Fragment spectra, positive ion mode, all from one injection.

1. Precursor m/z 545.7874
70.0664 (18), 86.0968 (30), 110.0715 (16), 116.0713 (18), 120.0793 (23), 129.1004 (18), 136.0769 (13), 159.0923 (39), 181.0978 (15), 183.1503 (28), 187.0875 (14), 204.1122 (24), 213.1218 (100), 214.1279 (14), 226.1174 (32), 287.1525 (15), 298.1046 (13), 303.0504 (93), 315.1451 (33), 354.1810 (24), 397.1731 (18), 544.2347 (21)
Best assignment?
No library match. Formula: undetermined. By mass alone: 86.0968 C5H12N+. It comes off at 236 s.

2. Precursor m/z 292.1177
87.0461 (6), 102.0885 (5), 105.0701 (27, C8H9+ (C7H9NO5 lost)), 114.1023 (7), 120.0800 (13, C8H10N+ (C7H8O5 lost)), 131.1284 (7), 133.0639 (100, C9H9O+ (C6H9NO4 lost)), 134.0683 (15), 160.0746 (13, C10H10NO+ (C5H8O4 lost)), 161.0582 (34), 162.0586 (7), 170.0591 (6, C11H8NO+ (C4H10O4 lost)), 188.0695 (20, C11H10NO2+ (C4H8O3 lost)), 189.0535 (20, C11H9O3+ (C4H9NO2 lost)), 202.1088 (8), 216.1025 (5), 246.1128 (10, C14H16NO3+ (CH2O2 lost)), 263.0687 (5), 267.1035 (5), 278.0561 (9), 279.0594 (5), 292.1182 (6, C15H18NO5+ (precursor))
What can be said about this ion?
Tentative composition C15H18NO5+. It comes off at 235 s.

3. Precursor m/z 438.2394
110.0702 (7, C5H8N3+), 116.0690 (9), 119.0486 (6, C8H7O+ (*C=Cc1ccc(O)cc1)), 120.0808 (8, C8H10N+), 129.1032 (4), 147.0438 (100, C9H7O2+ coumaroyl acylium), 148.0460 (11), 183.1490 (29, C10H19N2O+), 185.1665 (9), 199.1796 (6, C11H23N2O+), 204.1019 (45, C12H14NO2+ (*CCCNC(=O)C=Cc1ccc(O)cc1)), 205.1019 (8), 211.1447 (21), 218.1174 (20, C13H16NO2+ (*CCCCNC(=O)C=Cc1ccc(O)cc1)), 229.1553 (10), 265.0862 (7, C17H13O3+ (C8H19N3O lost)), 275.1747 (9, C16H23N2O2+ (C9H9NO2 lost)), 292.2036 (43, C18H28O3+•), 293.2067 (7), 421.2105 (20, C25H29N2O4+ (NH3 lost)), 422.2165 (10), 438.2376 (20, C25H32N3O4+ (precursor))
What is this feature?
Likely Dicoumaroyl Spermidine, O=C(C=Cc1ccc(O)cc1)NCCCCNCCCNC(=O)C=Cc1ccc(O)cc1 (C25H31N3O4, [M+H]+). It comes off at 234 s.
Structure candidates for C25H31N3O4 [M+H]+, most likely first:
73% Dicoumaroyl Spermidine, O=C(C=Cc1ccc(O)cc1)NCCCCNCCCNC(=O)C=Cc1ccc(O)cc1
7% O=C1CC(c2ccc(O)cc2)NCCCN(C(=O)C=Cc2ccc(O)cc2)CCCCN1
20% none of these

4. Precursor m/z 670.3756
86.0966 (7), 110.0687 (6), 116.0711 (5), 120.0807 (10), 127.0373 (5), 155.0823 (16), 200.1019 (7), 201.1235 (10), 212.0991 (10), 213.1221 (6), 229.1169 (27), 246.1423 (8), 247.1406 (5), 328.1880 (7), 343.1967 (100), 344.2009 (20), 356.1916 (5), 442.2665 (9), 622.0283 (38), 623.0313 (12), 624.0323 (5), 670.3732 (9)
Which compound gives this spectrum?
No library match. Formula: undetermined. By mass alone: 120.0807 C8H10N+, 86.0966 C5H12N+. It comes off at 232 s.

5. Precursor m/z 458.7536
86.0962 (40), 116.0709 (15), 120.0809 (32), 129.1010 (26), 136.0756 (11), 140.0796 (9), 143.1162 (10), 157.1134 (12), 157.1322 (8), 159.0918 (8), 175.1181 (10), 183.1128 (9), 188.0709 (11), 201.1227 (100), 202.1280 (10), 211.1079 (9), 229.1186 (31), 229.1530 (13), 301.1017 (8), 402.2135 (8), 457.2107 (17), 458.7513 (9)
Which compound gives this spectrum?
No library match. Formula: undetermined. By mass alone: 159.0918 C10H11N2+, 136.0756 C8H10NO+, 120.0809 C8H10N+, 116.0709 C5H10NO2+, 86.0962 C5H12N+. It comes off at 234 s.

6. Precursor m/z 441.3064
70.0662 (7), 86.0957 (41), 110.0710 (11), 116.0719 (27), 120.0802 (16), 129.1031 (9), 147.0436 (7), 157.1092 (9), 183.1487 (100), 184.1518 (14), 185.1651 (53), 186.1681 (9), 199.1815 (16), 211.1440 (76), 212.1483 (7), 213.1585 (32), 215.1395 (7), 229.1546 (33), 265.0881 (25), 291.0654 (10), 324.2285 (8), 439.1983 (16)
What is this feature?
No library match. Formula candidates: C22H41N4O5+ (67% of fragment height). By mass alone: 120.0802 C8H10N+, 110.0710 C5H8N3+, 86.0957 C5H12N+. It comes off at 235 s.

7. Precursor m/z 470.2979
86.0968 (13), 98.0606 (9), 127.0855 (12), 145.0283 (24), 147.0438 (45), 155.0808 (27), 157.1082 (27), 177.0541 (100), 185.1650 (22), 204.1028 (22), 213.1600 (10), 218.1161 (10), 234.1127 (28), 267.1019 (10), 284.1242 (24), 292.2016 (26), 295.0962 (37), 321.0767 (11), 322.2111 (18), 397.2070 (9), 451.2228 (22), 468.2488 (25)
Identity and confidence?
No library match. Formula: undetermined. By mass alone: 157.1082 C6H13N4O+, 86.0968 C5H12N+. It comes off at 237 s.

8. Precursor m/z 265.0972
144.0805 (4, C10H10N+ (C6H3NO2 lost)), 167.0619 (8), 185.0682 (8), 206.0831 (85, C14H10N2+•), 207.0875 (29), 208.0981 (8), 219.0914 (24, C15H11N2+ (CH2O2 lost)), 220.0963 (4), 223.0873 (4), 235.0854 (13, C15H11N2O+ (CH2O lost)), 247.0862 (45, C16H11N2O+ (H2O lost)), 248.0926 (10, C16H12N2O+•), 265.0962 (100, C16H13N2O2+ (precursor))
What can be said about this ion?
Likely Perlolyrine, OCc1ccc(-c2nccc3c2[nH]c2ccccc23)o1 (C16H12N2O2, [M+H]+). It comes off at 237 s.
Structure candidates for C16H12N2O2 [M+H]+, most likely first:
74% Perlolyrine, OCc1ccc(-c2nccc3c2[nH]c2ccccc23)o1
26% none of these

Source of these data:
Source given for the study: food fermentation metagenome
Mass spectrometer: maXis
Preparation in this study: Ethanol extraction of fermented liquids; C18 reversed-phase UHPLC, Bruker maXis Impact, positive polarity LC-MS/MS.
Sample metadata: extract: ethanol; food ontology: beer; material: Beer; method: C18 RP-UHPLC, positive mode, maXis Impact; setting: beverage
Data set: GFOP - Food - Plate3 fermentedLQ
